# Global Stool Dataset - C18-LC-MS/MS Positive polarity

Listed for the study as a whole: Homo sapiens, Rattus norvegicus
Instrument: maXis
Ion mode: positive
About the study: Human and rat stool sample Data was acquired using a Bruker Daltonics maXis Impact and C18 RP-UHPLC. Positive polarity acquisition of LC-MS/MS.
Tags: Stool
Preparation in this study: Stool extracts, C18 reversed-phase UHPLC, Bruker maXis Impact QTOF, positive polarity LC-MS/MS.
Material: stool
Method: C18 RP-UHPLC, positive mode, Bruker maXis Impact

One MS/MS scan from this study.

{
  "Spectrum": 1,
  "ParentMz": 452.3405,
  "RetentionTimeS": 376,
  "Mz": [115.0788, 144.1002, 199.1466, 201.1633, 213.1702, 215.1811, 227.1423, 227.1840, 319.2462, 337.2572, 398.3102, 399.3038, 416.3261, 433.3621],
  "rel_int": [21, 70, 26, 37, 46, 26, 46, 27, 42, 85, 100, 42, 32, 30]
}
Tentative composition C26H46NO5+.
